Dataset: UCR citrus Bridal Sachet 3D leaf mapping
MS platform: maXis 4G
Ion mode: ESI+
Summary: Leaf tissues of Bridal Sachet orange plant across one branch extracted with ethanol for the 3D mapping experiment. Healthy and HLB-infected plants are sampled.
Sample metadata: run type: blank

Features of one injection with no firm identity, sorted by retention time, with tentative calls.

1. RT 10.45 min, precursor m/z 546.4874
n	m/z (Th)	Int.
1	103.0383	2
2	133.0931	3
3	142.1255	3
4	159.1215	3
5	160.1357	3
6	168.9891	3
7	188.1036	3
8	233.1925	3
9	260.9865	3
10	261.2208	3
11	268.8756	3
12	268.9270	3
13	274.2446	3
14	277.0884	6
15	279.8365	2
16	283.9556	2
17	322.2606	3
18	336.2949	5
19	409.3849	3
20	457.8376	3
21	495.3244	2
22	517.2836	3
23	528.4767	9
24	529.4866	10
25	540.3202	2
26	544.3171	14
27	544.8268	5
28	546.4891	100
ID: Tentative composition C35H64NO3+.

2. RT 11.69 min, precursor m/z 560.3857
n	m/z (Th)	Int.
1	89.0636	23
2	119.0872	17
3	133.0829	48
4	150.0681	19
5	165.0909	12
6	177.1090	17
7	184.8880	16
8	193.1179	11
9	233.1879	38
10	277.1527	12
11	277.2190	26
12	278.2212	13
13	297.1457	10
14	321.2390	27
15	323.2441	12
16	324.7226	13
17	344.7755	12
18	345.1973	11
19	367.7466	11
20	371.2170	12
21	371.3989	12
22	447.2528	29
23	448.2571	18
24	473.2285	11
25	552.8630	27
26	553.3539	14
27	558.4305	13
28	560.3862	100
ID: Tentative composition C30H55O9+. The selected precursor is its M+1 isotope peak.

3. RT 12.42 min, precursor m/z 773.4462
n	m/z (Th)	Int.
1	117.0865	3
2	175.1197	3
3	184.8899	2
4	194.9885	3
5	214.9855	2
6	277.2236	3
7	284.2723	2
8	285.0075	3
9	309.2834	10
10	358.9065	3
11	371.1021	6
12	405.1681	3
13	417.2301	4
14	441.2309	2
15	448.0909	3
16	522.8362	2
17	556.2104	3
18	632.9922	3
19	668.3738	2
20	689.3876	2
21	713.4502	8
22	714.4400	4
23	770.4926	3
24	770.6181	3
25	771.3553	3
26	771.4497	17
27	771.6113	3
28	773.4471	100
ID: Tentative composition C38H70KO13+. This ion alone may not settle the call.
